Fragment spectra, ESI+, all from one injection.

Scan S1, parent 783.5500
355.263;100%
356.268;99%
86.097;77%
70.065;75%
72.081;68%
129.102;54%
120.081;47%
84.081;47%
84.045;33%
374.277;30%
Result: Low-mass fragments fit 120.081 C8H10N+, 86.097 C5H12N+, 84.081 C5H10N+, 84.045 C4H6NO+, 72.081 C4H10N+, 70.065 C4H8N+. It comes off at 296 s.

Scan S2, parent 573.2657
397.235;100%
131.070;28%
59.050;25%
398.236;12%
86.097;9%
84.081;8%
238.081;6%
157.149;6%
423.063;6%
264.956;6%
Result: Ion formula probably C29H42NaO10+. Estimated probability 0.51. It comes off at 313 s.
Assigned peaks: 59.050 = C3H7O+; 131.070 = C6H11O3+; 397.235 = C23H34NaO4+ (loss of C6H8O6)

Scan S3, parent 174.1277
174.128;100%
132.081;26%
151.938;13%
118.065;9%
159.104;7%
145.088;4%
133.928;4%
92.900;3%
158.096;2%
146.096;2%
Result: [M+H]+ of C12H15N, probably 2,2,4-Trimethyl-1,2-dihydroquinoline, CC1=CC(C)(C)Nc2ccccc21. Estimated probability 0.81. It comes off at 544 s.
Assigned peaks: 118.065 = C8H8N+ (loss of C4H8); 132.081 = C9H10N+ (loss of C3H6); 145.088 = C10H11N+•; 146.096 = C10H12N+ (loss of C2H4); 158.096 = C11H12N+ (loss of CH4); 159.104 = C11H13N+•; 174.128 = C12H16N+ (precursor)
Ranked candidates for C12H15N [M+H]+: 2,2,4-Trimethyl-1,2-dihydroquinoline, CC1=CC(C)(C)Nc2ccccc21 (0.81); not listed (0.19)

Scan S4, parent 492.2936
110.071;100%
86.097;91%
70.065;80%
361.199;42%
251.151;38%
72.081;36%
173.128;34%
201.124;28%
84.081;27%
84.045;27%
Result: Low-mass fragments fit 110.071 C5H8N3+, 86.097 C5H12N+, 84.081 C5H10N+, 84.045 C4H6NO+, 72.081 C4H10N+, 70.065 C4H8N+. It comes off at 135 s.

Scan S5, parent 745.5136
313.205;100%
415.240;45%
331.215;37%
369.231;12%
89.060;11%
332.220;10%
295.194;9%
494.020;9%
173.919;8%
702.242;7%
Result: Low-mass fragments fit 89.060 C4H9O2+. It comes off at 449 s.

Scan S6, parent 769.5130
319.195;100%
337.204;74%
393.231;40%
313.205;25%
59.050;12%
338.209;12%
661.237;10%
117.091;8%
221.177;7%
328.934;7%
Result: Low-mass fragments fit 59.050 C3H7O+. It comes off at 449 s.

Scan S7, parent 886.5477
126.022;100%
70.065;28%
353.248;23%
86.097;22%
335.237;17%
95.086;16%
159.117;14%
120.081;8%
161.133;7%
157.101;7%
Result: Low-mass fragments fit 161.133 C12H17+, 159.117 C12H15+, 157.101 C12H13+, 120.081 C8H10N+, 95.086 C7H11+, 86.097 C5H12N+, 70.065 C4H8N+. It comes off at 224 s.

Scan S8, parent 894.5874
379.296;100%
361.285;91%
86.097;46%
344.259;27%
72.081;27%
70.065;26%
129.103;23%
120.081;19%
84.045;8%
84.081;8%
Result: Low-mass fragments fit 120.081 C8H10N+, 86.097 C5H12N+, 84.081 C5H10N+, 84.045 C4H6NO+, 72.081 C4H10N+, 70.065 C4H8N+. It comes off at 271 s.

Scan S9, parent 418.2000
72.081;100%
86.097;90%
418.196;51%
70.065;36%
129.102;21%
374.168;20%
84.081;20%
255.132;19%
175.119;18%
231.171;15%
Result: Low-mass fragments fit 86.097 C5H12N+, 84.081 C5H10N+, 72.081 C4H10N+, 70.065 C4H8N+. It comes off at 121 s.

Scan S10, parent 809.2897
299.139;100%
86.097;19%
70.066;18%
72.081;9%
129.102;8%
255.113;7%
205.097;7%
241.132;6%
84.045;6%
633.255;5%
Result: Low-mass fragments fit 86.097 C5H12N+, 84.045 C4H6NO+, 72.081 C4H10N+, 70.066 C4H8N+. It comes off at 270 s.

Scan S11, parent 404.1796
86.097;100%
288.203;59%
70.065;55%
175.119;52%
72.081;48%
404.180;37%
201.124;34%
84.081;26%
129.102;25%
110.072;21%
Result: Ion formula probably C18H27N3NaO6+. This ion alone may not settle the call. Estimated probability 0.85. It comes off at 127 s.
Assigned peaks: 70.065 = C4H8N+; 72.081 = C4H10N+; 84.081 = C5H10N+; 86.097 = C5H12N+; 110.072 = C5H8N3+; 201.124 = C9H17N2O3+; 404.180 = C18H27N3NaO6+ (precursor)

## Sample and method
Source: Mus musculus
Mass spectrometer: Q Exactive
Preparation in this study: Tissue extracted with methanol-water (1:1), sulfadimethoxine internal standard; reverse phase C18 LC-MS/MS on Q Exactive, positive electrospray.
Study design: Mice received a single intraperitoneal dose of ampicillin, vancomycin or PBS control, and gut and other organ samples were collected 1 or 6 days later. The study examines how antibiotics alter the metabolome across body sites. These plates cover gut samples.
Extract: methanol-water (1:1)
Method: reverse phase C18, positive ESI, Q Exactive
Material: ileum
Dataset: ABX 3D Mouse Plates 1-16
Repository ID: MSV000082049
